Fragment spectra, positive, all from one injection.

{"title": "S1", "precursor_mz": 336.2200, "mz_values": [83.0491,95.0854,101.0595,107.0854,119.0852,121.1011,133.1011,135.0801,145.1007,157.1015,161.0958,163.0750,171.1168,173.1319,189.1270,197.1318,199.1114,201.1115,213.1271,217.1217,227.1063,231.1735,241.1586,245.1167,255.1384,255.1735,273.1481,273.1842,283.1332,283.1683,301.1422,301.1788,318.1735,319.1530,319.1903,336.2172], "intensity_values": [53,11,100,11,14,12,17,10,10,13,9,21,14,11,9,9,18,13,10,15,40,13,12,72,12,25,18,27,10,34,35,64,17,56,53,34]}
By mass alone: 171.1168 C13H15+, 119.0852 C9H11+, 107.0854 C8H11+, 101.0595 C5H9O2+, 83.0491 C5H7O+. No confident formula. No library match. tR 436 s.

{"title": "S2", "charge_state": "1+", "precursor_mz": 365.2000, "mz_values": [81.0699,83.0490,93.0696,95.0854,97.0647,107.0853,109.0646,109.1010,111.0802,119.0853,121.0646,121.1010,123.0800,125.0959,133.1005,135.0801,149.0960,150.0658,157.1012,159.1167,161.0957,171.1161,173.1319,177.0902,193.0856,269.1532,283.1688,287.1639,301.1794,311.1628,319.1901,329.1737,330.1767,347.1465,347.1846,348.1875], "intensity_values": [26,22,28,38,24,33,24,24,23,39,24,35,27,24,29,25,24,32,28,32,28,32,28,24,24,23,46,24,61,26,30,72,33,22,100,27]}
Reads as calcium adduct ion (CaC16H36NO3Cl+). A better scan would help confirm this. tR 436 s.

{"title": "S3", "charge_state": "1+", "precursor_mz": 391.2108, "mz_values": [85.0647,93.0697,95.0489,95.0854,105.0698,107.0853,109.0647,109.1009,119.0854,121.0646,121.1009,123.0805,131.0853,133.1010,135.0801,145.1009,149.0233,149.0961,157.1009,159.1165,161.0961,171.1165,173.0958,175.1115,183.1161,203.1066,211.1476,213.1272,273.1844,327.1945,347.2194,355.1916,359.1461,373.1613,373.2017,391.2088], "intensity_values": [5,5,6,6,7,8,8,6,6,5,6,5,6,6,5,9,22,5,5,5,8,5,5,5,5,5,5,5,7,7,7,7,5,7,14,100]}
Losses from the precursor: CH2O2 + H2O to 327.1945, C6H12O6 to 211.1476. Main product ions: 161.0961 C11H13O+, 149.0233 C8H5O3+, 109.0647 C7H9O+, 107.0853 C8H11+. Likely formula C22H30O6 ([M+H]+, ion C22H31O6+). tR 440 s.

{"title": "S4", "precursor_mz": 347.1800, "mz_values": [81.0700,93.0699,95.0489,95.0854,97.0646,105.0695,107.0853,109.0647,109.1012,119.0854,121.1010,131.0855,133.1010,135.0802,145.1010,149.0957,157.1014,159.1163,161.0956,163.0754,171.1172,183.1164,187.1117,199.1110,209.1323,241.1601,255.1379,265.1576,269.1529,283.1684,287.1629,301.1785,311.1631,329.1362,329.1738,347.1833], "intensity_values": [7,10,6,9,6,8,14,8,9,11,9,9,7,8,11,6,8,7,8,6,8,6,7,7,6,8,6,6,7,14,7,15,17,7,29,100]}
By mass alone: 119.0854 C9H11+, 109.1012 C8H13+, 107.0853 C8H11+, 95.0854 C7H11+, 93.0699 C7H9+. No confident formula. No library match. tR 441 s.

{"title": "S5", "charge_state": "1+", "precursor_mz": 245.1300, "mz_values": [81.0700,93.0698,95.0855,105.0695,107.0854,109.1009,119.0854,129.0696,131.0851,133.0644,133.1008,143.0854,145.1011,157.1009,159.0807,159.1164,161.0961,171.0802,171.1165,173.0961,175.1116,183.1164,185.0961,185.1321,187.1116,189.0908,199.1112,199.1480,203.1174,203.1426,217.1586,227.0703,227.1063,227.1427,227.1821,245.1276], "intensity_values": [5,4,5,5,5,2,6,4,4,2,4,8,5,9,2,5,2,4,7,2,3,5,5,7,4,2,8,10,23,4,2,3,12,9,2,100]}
Assigned ions: 203.1174 C12H15N2O+, 157.1009 C12H13+. Tentative composition C14H17N2O2+. tR 443 s.

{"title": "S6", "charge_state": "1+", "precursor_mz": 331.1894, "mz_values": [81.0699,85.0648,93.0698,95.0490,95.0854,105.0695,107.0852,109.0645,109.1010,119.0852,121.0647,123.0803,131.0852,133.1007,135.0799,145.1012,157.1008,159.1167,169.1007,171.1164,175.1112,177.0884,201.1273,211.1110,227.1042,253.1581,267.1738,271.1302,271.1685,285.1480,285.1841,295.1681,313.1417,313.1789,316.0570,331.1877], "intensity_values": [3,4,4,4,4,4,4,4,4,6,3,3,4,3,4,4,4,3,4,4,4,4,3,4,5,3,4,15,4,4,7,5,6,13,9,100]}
Losses from the precursor: H2O to 313.1789, 2 H2O to 295.1681, CH2O2 to 285.1841, C2H4O2 to 271.1685. By mass alone: 157.1008 C12H13+, 119.0852 C9H11+, 109.0645 C7H9O+, 107.0852 C8H11+, 105.0695 C8H9+. No confident formula. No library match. tR 443 s.

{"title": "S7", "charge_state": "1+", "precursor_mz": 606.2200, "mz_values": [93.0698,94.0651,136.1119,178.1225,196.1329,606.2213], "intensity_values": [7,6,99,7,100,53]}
By mass alone: 136.1119 C9H14N+, 94.0651 C6H8N+, 93.0698 C7H9+. Formula candidates: C33H33N3NaO7+ 0.29. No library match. tR 444 s.

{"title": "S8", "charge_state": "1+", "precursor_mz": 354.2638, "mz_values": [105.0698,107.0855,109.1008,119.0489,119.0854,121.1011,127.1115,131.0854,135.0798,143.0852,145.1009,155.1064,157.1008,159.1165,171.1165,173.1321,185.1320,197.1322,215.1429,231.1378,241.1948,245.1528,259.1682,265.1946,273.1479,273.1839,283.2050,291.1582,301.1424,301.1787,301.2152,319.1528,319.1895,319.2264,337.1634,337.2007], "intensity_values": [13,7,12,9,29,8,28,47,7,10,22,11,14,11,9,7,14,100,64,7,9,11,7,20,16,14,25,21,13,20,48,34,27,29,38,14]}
Losses from the precursor: H2O + NH3 to 319.2264. Assigned ions: 319.2264 C20H31O3+, 301.2152 C20H29O2+, 131.0854 C10H11+. Tentative composition C20H36NO4+. Some main peaks are unassigned, so the spectrum may be mixed. tR 444 s.
